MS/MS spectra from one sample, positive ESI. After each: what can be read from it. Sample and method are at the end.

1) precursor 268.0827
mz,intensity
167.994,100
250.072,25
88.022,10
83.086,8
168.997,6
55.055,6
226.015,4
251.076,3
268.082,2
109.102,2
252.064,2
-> Ion C13H18NOS2+, likely [M+H]+ of C13H17NOS2; structure open. (p = 0.88). Eluted at 1564 s.
Ranked candidates for C13H17NOS2 [M+H]+: 3-(1,3-benzothiazol-2-ylsulfanylmethyl)pentan-3-ol, CCC(O)(CC)CSc1nc2ccccc2s1 (23%); 1-(1,3-benzothiazol-2-ylsulfanyl)-2,3-dimethylbutan-2-ol, CC(C)C(C)(O)CSc1nc2ccccc2s1 (16%); other (61%)
Assigned peaks: m/z 268.082 precursor; m/z 250.072 C13H16NS2+; m/z 167.994 C7H6NS2+; m/z 88.022 C3H6NS+; m/z 83.086 C6H11+; m/z 55.055 C4H7+

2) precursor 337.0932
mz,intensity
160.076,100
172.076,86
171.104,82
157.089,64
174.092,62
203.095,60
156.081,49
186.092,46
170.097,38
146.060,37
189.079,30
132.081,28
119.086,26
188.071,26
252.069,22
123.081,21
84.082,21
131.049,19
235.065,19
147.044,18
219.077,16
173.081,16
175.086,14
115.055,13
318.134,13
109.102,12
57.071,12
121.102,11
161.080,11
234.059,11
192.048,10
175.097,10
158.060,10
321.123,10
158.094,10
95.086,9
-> Low-mass fragments fit 156.081 C11H10N+, 132.081 C9H10N+, 121.102 C9H13+, 119.086 C9H11+, 115.055 C9H7+, 109.102 C8H13+, 95.086 C7H11+, 84.082 C5H10N+, 57.071 C4H9+. Candidate ion formulas, none certain: C17H13N4O4+, score 0.34. Eluted at 1564 s.

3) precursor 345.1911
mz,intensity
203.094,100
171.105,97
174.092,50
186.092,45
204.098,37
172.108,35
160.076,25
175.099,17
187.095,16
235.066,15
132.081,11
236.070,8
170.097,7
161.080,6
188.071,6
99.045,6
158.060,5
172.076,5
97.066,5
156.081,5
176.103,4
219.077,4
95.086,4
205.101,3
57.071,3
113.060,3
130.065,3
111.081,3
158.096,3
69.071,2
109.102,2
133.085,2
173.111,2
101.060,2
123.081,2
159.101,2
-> Low-mass fragments fit 132.081 C9H10N+, 99.045 C5H7O2+. Eluted at 1564 s.

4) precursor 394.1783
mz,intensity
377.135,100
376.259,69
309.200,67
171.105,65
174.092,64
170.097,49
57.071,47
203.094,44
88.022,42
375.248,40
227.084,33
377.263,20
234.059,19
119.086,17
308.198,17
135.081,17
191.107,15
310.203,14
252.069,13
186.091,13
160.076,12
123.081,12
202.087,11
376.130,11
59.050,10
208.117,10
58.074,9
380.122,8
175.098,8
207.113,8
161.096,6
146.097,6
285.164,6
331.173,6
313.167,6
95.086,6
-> Low-mass fragments fit 146.097 C10H12N+, 123.081 C8H11O+, 119.086 C9H11+, 95.086 C7H11+, 59.050 C3H7O+, 57.071 C4H9+. Eluted at 1565 s.

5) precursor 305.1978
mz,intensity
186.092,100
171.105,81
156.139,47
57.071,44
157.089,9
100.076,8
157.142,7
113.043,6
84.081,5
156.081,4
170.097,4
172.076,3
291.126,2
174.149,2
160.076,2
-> Low-mass fragments fit 100.076 C5H10NO+, 84.081 C5H10N+, 57.071 C4H9+. Candidate ion formulas, none certain: C16H25N4O2+, score 0.39. Eluted at 1565 s.

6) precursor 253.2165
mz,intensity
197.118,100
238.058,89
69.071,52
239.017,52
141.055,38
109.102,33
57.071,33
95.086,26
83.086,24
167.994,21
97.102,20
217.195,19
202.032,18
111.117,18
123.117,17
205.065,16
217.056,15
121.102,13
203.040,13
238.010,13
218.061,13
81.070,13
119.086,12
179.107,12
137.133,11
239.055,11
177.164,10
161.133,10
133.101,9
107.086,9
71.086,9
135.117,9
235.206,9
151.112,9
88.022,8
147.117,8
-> The ion is C16H29O2+. Eluted at 1565 s.

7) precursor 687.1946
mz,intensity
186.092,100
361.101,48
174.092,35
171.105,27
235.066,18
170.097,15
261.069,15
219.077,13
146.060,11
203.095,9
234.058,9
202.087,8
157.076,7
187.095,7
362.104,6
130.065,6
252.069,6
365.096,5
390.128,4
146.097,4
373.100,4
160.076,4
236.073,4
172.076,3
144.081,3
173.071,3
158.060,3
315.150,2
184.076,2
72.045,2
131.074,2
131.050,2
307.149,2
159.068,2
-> Low-mass fragments fit 157.076 C10H9N2+, 130.065 C9H8N+. Eluted at 1565 s.

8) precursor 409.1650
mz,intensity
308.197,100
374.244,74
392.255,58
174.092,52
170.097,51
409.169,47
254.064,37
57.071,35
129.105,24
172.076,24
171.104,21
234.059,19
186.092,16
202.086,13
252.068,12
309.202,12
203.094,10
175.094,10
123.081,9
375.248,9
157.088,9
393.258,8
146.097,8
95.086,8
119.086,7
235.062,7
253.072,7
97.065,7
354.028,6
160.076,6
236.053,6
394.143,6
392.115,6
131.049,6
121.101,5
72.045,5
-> Low-mass fragments fit 146.097 C10H12N+, 121.101 C9H13+, 119.086 C9H11+, 97.065 C6H9O+, 95.086 C7H11+, 72.045 C3H6NO+, 57.071 C4H9+. Eluted at 1565 s.

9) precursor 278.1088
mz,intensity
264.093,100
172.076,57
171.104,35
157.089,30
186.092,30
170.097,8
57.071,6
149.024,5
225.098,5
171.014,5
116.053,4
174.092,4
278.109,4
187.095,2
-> Low-mass fragments fit 57.071 C4H9+. Eluted at 1566 s.

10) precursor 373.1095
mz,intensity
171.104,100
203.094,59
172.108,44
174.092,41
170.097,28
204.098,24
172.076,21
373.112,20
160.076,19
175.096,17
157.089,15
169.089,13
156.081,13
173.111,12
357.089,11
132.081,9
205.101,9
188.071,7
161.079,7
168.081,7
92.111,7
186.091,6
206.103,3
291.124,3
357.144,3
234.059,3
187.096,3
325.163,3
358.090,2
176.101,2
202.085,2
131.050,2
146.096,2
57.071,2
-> Low-mass fragments fit 132.081 C9H10N+. Eluted at 1566 s.

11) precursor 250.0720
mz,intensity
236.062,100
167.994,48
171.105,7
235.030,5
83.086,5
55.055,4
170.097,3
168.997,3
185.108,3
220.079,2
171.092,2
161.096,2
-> Best ion formula, uncertain: C13H16NS2+. Another ion of the same compound would help confirm this. Some main peaks are unassigned, so the spectrum may be mixed. Eluted at 1566 s.

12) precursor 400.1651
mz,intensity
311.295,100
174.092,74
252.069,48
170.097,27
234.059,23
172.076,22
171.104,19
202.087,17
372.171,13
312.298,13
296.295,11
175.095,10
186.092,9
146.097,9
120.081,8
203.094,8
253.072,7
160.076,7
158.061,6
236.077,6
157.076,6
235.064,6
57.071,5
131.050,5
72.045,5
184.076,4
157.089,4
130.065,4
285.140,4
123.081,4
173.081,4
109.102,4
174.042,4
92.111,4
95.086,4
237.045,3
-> Precursor loses CO to 372.171. Low-mass fragments fit 157.076 C10H9N2+, 146.097 C10H12N+, 120.081 C8H10N+, 72.045 C3H6NO+, 57.071 C4H9+. Eluted at 1566 s.

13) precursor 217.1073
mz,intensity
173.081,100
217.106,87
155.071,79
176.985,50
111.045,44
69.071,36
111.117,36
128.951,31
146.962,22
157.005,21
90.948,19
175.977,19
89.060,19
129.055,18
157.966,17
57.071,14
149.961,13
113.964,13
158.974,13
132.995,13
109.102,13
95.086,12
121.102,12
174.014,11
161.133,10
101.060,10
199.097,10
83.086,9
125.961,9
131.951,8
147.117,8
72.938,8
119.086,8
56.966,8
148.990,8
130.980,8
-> Low-mass fragments fit 147.117 C11H15+, 129.055 C6H9O3+, 111.117 C8H15+, 111.045 C6H7O2+, 109.102 C8H13+, 101.060 C5H9O2+, 95.086 C7H11+, 89.060 C4H9O2+, 83.086 C6H11+, 69.071 C5H9+, 57.071 C4H9+. Eluted at 1566 s.

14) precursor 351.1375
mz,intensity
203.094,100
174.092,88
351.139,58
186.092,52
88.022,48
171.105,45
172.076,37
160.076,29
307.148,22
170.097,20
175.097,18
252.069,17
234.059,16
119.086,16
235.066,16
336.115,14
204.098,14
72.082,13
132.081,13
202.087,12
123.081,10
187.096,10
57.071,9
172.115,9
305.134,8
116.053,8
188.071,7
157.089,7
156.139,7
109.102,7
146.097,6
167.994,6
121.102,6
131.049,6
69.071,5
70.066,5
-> Precursor loses CO2 to 307.148. Candidate ion formulas, none certain: C17H23N2O4S+, score 0.90. Top candidate: [M+H]+ of C17H22N2O4S. If C17H23N2O4S+: fragment formulas: 307.148 C16H23N2O2S+, 305.134 C16H21N2O2S+, 252.069 C12H14NO3S+, 234.059 C12H12NO2S+, 202.087 C12H12NO2+, 188.071 C11H10NO2+, 186.092 C12H12NO+, 172.115 C9H18NS+, 172.076 C11H10NO+, 160.076 C10H10NO+, 156.139 C9H18NO+, 146.097 C10H12N+, 132.081 C9H10N+, 131.049 C9H7O+, 123.081 C8H11O+, 121.102 C9H13+, 119.086 C9H11+, 116.053 C5H10NS+, 109.102 C8H13+, 88.022 C3H6NS+, 72.082 C4H10N+, 70.066 C4H8N+, 69.071 C5H9+, 57.071 C4H9+. Eluted at 1567 s.

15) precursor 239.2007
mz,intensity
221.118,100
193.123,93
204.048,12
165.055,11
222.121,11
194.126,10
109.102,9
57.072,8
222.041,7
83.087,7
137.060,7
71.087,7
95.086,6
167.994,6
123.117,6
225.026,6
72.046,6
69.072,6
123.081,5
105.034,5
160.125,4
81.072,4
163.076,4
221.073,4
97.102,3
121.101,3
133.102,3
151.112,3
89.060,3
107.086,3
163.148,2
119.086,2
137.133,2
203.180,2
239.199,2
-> Ion C15H27O2+, likely [M+H]+ of C15H26O2; structure open. Some main peaks are unassigned, so the spectrum may be mixed. Eluted at 1567 s.

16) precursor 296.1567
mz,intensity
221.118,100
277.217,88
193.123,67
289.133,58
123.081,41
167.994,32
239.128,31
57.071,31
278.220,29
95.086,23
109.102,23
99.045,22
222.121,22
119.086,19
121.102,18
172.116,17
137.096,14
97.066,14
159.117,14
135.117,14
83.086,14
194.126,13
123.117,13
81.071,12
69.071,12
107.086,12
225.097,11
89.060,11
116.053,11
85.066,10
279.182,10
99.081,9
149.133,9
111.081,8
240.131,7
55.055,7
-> Low-mass fragments fit 123.081 C8H11O+, 111.081 C7H11O+, 109.102 C8H13+, 99.045 C5H7O2+, 95.086 C7H11+, 89.060 C4H9O2+, 85.066 C5H9O+, 83.086 C6H11+, 81.071 C6H9+, 69.071 C5H9+, 57.071 C4H9+, 55.055 C4H7+. Eluted at 1567 s.

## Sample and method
Source given for the study: environmental samples
Method: amino acid targeted analysis
Material: fracking fluid
Data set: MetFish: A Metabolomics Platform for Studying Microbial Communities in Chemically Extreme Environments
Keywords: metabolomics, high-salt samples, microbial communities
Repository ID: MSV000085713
